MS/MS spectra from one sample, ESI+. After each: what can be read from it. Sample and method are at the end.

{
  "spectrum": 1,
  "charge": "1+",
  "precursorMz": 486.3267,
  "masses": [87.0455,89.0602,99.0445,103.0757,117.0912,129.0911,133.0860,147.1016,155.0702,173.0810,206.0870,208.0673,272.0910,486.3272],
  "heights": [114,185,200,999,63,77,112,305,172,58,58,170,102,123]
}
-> [M+NH4]+ of C22H44O10; best candidate, uncertain: C=CCOCCOCCOCCOCCOCCOCCOCCOCCOCCOC. Likely class: Organooxygen compounds. This scan alone may not settle the call. Elutes at 4.3 min.
Chance of each structure for C22H44O10 [M+NH4]+: C=CCOCCOCCOCCOCCOCCOCCOCCOCCOCCOC (55%) | not listed (45%)

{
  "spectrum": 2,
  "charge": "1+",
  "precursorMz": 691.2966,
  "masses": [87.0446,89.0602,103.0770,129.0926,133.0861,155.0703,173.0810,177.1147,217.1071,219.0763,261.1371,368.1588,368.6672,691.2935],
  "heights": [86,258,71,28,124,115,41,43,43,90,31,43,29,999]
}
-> Fragments with one fitting formula: 89.0602 C4H9O2+, 87.0446 C4H7O2+. No formula scored well. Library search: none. Elutes at 4.3 min.

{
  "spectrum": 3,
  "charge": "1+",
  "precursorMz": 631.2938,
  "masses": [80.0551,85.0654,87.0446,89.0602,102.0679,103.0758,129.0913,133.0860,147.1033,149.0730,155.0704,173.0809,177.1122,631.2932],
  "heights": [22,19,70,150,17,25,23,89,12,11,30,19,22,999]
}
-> Best ion formula, uncertain: C28H48NaO14+. Another ion of the same compound would help confirm this. Elutes at 4.3 min.

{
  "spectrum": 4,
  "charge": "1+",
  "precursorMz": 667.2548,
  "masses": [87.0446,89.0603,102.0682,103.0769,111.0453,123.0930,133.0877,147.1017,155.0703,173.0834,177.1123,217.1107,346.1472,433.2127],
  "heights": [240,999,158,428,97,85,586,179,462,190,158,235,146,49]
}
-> Fragments with one fitting formula: 89.0603 C4H9O2+, 87.0446 C4H7O2+. No formula scored well. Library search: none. Elutes at 4.3 min.

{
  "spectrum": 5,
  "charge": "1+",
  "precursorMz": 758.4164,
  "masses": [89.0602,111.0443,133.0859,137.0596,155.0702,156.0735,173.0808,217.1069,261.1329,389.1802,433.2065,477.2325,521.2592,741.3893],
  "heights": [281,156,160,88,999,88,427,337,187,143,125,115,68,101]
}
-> Best ion formula, uncertain: C34H64NO17+. Elutes at 4.3 min.

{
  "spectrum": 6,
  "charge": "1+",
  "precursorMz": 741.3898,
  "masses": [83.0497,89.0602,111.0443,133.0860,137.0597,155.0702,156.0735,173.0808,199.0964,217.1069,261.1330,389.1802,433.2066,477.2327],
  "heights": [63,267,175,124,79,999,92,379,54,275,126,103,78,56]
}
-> Fragments with one fitting formula: 111.0443 C6H7O2+, 89.0602 C4H9O2+, 83.0497 C5H7O+. Tentative formulas, best first: C34H61O17+ (96% of fragment height). Top candidate: [M+H]+ of C34H60O17. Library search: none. Elutes at 4.3 min.

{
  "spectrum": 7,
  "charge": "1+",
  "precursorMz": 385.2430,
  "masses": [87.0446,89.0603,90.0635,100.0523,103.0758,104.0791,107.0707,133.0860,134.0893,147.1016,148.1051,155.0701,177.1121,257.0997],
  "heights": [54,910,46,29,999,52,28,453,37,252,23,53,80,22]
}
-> Peaks explained: 147.1016 C7H15O3+, 103.0758 C5H11O2+, 89.0603 C4H9O2+. [M+H]+ of C17H36O9; best candidate, uncertain: COCCOCCOCCOCCOCCOCCOCCOCCO. Likely class: Organooxygen compounds. Elutes at 4.4 min.
Chance of each structure for C17H36O9 [M+H]+: COCCOCCOCCOCCOCCOCCOCCOCCO (53%) | not listed (47%)

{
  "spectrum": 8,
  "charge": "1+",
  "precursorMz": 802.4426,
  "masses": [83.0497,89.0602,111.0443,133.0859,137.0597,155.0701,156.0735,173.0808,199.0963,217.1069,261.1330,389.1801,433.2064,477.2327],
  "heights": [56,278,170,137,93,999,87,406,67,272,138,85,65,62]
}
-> Best ion formula, uncertain: C36H68NO18+. Elutes at 4.4 min.

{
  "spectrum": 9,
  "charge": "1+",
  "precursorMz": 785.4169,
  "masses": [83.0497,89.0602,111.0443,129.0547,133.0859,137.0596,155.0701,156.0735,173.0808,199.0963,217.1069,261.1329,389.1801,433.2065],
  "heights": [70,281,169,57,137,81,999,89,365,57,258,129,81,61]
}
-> Best ion formula, uncertain: C36H65O18+. Another ion of the same compound would help confirm this. Elutes at 4.4 min.

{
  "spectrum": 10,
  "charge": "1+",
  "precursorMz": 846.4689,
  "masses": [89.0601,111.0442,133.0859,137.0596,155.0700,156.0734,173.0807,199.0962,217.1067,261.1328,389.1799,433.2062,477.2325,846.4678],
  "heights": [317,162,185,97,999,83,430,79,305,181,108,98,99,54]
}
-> Best ion formula, uncertain: C38H72NO19+. Elutes at 4.4 min.

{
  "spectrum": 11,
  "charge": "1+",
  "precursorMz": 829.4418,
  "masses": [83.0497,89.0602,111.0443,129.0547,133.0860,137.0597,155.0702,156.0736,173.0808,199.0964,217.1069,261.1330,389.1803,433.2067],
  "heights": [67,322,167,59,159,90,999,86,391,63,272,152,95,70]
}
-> Fragments with one fitting formula: 111.0443 C6H7O2+, 89.0602 C4H9O2+, 83.0497 C5H7O+. No formula scored well. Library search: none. Elutes at 4.4 min.

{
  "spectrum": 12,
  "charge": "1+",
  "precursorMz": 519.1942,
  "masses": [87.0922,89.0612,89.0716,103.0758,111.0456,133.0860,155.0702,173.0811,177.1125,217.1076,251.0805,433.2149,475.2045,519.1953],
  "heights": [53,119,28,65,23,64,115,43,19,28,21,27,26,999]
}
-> Precursor loses CO2 to 475.2045. Fragments with one fitting formula: 103.0758 C5H11O2+, 89.0716 C3H9N2O+, 87.0922 C4H11N2+. No formula scored well. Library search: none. Elutes at 4.4 min.

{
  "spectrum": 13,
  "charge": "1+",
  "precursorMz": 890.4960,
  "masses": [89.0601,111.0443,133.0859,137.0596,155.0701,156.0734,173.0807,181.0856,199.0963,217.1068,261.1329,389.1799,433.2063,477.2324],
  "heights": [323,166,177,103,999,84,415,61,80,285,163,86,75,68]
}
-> Best ion formula, uncertain: C40H76NO20+. Elutes at 4.4 min.

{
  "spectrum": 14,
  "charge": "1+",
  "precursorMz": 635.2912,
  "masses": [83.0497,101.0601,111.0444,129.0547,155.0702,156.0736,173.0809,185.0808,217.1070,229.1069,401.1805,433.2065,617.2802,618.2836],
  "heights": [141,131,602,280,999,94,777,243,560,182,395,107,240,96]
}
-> Assigned ions: 401.1805 C19H29O9+, 217.1070 C10H17O5+, 185.0808 C9H13O4+, 173.0809 C8H13O4+, 129.0547 C6H9O3+, 111.0444 C6H7O2+. Likely formula C29H46O15 ([M+H]+, ion C29H47O15+). Elutes at 4.4 min.

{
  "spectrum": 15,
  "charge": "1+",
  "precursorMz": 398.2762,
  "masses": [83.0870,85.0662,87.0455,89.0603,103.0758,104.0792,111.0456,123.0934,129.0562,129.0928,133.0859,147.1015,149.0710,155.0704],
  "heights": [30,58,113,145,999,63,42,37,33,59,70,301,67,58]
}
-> [M+NH4]+ of C18H36O8; best candidate, uncertain: C=CCOCCOCCOCCOCCOCCOCCOCCOC. This scan alone may not settle the call. Elutes at 4.4 min.
Chance of each structure for C18H36O8 [M+NH4]+: C=CCOCCOCCOCCOCCOCCOCCOCCOC (51%) | not listed (49%)

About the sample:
Organism or sample type: Homo sapiens
Mass spectrometer: Q Exactive
Study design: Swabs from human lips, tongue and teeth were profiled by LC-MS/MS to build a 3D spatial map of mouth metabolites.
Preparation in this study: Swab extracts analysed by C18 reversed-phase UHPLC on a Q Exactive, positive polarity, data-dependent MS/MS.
Material: mouth swab
Method: C18 RP-UHPLC, Q Exactive, positive mode
Study: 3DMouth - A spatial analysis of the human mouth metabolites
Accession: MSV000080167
